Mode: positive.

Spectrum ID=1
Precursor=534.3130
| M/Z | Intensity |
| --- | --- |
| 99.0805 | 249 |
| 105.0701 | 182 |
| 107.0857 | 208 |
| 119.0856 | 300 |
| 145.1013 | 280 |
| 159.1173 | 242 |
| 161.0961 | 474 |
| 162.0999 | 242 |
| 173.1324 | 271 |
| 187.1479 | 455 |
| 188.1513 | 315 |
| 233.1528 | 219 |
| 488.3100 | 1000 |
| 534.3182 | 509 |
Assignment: Tentative composition C30H45O8+. The selected precursor is its M+1 isotope peak. Observed at 4.0 min.

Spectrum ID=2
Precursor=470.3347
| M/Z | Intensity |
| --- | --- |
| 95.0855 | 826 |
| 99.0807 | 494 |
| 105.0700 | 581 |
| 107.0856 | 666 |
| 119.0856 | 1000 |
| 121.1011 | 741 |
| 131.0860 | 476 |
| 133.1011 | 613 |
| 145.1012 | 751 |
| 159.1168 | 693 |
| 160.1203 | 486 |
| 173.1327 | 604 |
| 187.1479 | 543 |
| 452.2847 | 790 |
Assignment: Tentative composition C30H45O4+. The selected precursor is its M+1 isotope peak. Observed at 4.1 min.

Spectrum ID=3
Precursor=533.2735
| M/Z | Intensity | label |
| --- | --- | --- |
| 105.0699 | 354 | C8H9+ |
| 107.0856 | 436 | C8H11+ |
| 119.0855 | 791 | C9H11+ |
| 133.1011 | 346 |  |
| 145.1012 | 508 |  |
| 157.1012 | 362 |  |
| 159.1169 | 494 |  |
| 161.0961 | 538 | C11H13O+ |
| 171.1168 | 472 |  |
| 173.1325 | 626 |  |
| 187.1481 | 1000 | C14H19+ |
| 201.1274 | 331 | C14H17O+ |
| 487.3100 | 492 |  |
| 497.2899 | 398 |  |
Assignment: Tentative composition C27H42NaO9+. The call may need more than this one scan. Observed at 4.1 min.

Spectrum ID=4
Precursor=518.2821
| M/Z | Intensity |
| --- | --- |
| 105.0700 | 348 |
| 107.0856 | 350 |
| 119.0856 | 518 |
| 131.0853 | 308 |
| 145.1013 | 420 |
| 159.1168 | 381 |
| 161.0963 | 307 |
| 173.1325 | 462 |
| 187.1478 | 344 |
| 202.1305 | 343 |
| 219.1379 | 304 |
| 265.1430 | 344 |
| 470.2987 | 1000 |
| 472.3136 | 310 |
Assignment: Low-mass fragments fit 119.0856 C9H11+, 107.0856 C8H11+, 105.0700 C8H9+. No formula scored well. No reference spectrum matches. Observed at 4.1 min.

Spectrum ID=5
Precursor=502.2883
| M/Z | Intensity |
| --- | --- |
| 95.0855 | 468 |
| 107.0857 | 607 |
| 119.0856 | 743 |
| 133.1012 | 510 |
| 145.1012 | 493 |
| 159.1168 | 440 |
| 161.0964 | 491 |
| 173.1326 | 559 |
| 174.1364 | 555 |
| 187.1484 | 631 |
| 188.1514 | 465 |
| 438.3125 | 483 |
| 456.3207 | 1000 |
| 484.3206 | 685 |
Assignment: Low-mass fragments fit 119.0856 C9H11+, 107.0857 C8H11+, 95.0855 C7H11+. No formula scored well. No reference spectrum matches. Observed at 4.1 min.

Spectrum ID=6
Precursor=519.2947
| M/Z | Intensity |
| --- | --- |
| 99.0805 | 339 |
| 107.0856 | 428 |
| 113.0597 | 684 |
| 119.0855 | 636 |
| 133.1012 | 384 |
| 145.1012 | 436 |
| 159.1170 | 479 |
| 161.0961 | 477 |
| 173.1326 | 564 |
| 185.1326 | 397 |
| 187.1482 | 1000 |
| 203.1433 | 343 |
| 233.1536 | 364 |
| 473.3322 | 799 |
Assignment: Low-mass fragments fit 119.0855 C9H11+, 113.0597 C6H9O2+, 107.0856 C8H11+, 99.0805 C6H11O+. No formula scored well. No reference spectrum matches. Observed at 4.1 min.

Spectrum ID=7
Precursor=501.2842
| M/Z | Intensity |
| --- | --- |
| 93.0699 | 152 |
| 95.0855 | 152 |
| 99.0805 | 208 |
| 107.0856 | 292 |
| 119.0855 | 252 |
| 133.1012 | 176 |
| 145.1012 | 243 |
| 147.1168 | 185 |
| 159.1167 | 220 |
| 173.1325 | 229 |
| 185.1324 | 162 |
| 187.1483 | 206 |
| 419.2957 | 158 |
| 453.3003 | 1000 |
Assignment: Low-mass fragments fit 119.0855 C9H11+, 107.0856 C8H11+, 99.0805 C6H11O+, 95.0855 C7H11+, 93.0699 C7H9+. Formula candidates: C29H41O7+ (score 0.41, explains 96%). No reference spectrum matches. Observed at 4.1 min.

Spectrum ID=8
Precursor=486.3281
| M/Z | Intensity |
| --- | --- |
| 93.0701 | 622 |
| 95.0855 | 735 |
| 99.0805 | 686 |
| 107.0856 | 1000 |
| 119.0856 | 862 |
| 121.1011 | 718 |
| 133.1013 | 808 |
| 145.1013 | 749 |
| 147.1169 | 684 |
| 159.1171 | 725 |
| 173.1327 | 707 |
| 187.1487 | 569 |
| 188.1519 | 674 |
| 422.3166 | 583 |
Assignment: Tentative composition C30H45O5+. The selected precursor is its M+1 isotope peak. Observed at 4.1 min.

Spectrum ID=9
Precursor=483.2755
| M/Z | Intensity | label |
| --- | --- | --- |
| 93.0699 | 588 | C7H9+ |
| 95.0856 | 589 | C7H11+ |
| 105.0700 | 670 | C8H9+ |
| 107.0856 | 1000 | C8H11+ |
| 119.0855 | 959 | C9H11+ |
| 121.1012 | 656 |  |
| 133.1013 | 730 |  |
| 145.1013 | 813 |  |
| 157.1014 | 557 |  |
| 159.1170 | 626 |  |
| 169.1012 | 770 | C13H13+ |
| 171.1169 | 585 |  |
| 173.1325 | 729 |  |
| 185.1326 | 588 | C14H17+ |
Assignment: Tentative composition C29H39O6+. Observed at 4.2 min.

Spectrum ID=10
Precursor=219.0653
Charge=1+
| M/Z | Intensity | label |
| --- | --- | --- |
| 105.0700 | 81 | C8H9+ |
| 133.0649 | 92 | C9H9O+ |
| 135.0441 | 70 | C8H7O2+ |
| 143.0492 | 74 | C10H7O+ |
| 145.1013 | 83 |  |
| 149.0235 | 63 | C8H5O3+ |
| 159.1169 | 93 |  |
| 161.0599 | 102 | C10H9O2+ |
| 171.0443 | 64 | C11H7O2+ |
| 173.1326 | 77 |  |
| 189.0547 | 196 | C11H9O3+ |
| 201.1275 | 86 |  |
| 201.1639 | 71 |  |
| 219.0654 | 1000 | precursor |
Assignment: Ion C12H11O4+, likely [M+H]+ of C12H10O4; structure open. Observed at 4.2 min.
Candidates for C12H10O4 [M+H]+, with the chance of each: 2-(1,3-benzodioxol-5-yl)-3-hydroxycyclopent-2-en-1-one, O=C1CCC(O)=C1c1ccc2c(c1)OCO2 0.32 | 2-(1,3-benzodioxol-5-yl)-4-methylideneoxolan-3-one, C=C1COC(c2ccc3c(c2)OCO3)C1=O 0.10 | 5-(1,3-benzodioxol-5-yl)-2,5-dihydrofuran-3-carbaldehyde, O=CC1=CC(c2ccc3c(c2)OCO3)OC1 0.08 | 3-(1,3-benzodioxol-5-ylmethylidene)oxolan-2-one, O=C1OCCC1=Cc1ccc2c(c1)OCO2 0.07 | 6-(1,3-benzodioxol-5-yl)-2,3-dihydropyran-4-one, O=C1C=C(c2ccc3c(c2)OCO3)OCC1 0.05 | none of these 0.38

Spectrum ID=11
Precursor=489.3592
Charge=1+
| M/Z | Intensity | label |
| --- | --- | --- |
| 95.0856 | 649 | C7H11+ |
| 99.0805 | 508 | C6H11O+ |
| 107.0856 | 625 | C8H11+ |
| 119.0856 | 946 | C9H11+ |
| 121.1013 | 604 |  |
| 133.1012 | 501 |  |
| 145.1011 | 669 |  |
| 147.1169 | 580 |  |
| 159.1170 | 517 |  |
| 173.1326 | 893 |  |
| 175.1483 | 486 | C13H19+ |
| 187.1483 | 1000 | C14H19+ |
| 205.1588 | 952 | C14H21O+ |
| 471.3155 | 521 |  |
Assignment: Likely bayogenin, CC1(C)CCC2(C(=O)O)CCC3(C)C(=CCC4C5(C)CC(O)C(O)C(C)(CO)C5CCC43C)C2C1 or a close isomer (C30H48O5, [M+H]+). Observed at 4.2 min.
Candidates for C30H48O5 [M+H]+, with the chance of each: bayogenin, CC1(C)CCC2(C(=O)O)CCC3(C)C(=CCC4C5(C)CC(O)C(O)C(C)(CO)C5CCC43C)C2C1 0.24 | Asiatic Acid, CC1CCC2(C(=O)O)CCC3(C)C(=CCC4C5(C)CC(O)C(O)C(C)(CO)C5CCC43C)C2C1C 0.22 | none of these 0.54

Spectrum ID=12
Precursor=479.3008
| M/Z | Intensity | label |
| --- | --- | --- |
| 81.0701 | 503 | C6H9+ |
| 99.0806 | 108 | C6H11O+ |
| 143.0856 | 131 | C11H11+ |
| 145.1012 | 129 |  |
| 179.1431 | 1000 | C12H19O+ |
| 189.0909 | 215 | C12H13O2+ |
| 213.1272 | 123 | C15H17O+ |
| 231.1381 | 262 | C15H19O2+ |
| 299.1644 | 356 |  |
| 309.1843 | 109 |  |
| 425.2688 | 260 | C27H37O4+ |
| 443.2789 | 283 | C27H39O5+ |
| 461.2924 | 137 |  |
| 479.2962 | 124 | precursor |
Assignment: Tentative composition C27H43O7+. Observed at 4.2 min.
Candidates for C27H42O7 [M+H]+, with the chance of each: CC1(C)CCC(C(C)(O)C2CCC3(O)C4=CC(=O)C5(O)CC(O)C(O)CC5(C)C4CCC23C)O1 0.21 | CC(C)(O)CCC(O)C(C)(O)C1CCC2(O)C3=CC(=O)C4=CC(O)C(O)CC4(C)C3CCC12C 0.08 | CC(C)(O)CCC(O)C(C)(O)C1CCC2C3=C(CCC21C)C1(C)CC(O)C(O)CC1=C(O)C3=O 0.04 | CC1(C)CCC(C(C)(O)C2CCC3(O)C4=CC(=O)C5CC(O)C(O)CC5(C)C4C(O)CC23C)O1 0.03 | none of these 0.64

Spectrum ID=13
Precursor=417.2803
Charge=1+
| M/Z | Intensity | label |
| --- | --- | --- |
| 99.0804 | 349 | C6H11O+ |
| 107.0855 | 215 | C8H11+ |
| 113.0598 | 239 | C6H9O2+ |
| 119.0855 | 258 | C9H11+ |
| 131.0858 | 212 |  |
| 145.1014 | 265 |  |
| 157.1010 | 230 |  |
| 159.1173 | 292 |  |
| 171.1169 | 205 |  |
| 173.1324 | 305 |  |
| 183.1168 | 524 | C14H15+ |
| 195.1167 | 201 | C15H15+ |
| 399.2693 | 203 | C29H35O+ |
| 417.2784 | 1000 | precursor |
Assignment: Tentative composition C29H37O2+. This ion alone may not settle the call. Observed at 4.3 min.

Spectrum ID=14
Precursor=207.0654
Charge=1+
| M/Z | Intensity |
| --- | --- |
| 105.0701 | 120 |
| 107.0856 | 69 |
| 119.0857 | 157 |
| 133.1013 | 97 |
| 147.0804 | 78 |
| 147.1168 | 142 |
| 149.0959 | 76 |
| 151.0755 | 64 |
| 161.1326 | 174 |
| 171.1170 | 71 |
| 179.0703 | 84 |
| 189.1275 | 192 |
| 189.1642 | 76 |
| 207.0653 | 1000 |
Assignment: Ion C11H11O4+, likely [M+H]+ of C11H10O4; structure open. Observed at 4.3 min.

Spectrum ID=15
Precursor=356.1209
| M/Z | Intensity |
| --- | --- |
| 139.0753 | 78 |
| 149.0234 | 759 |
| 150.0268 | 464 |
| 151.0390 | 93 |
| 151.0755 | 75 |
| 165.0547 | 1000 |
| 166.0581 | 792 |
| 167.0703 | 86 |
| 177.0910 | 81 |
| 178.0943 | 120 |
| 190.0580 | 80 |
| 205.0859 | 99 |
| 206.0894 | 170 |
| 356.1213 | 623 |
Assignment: Low-mass fragments fit 151.0755 C9H11O2+. No formula scored well. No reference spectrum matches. Observed at 4.4 min.

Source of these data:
Source given for the study: environmental samples
Instrument: Q Exactive
Method: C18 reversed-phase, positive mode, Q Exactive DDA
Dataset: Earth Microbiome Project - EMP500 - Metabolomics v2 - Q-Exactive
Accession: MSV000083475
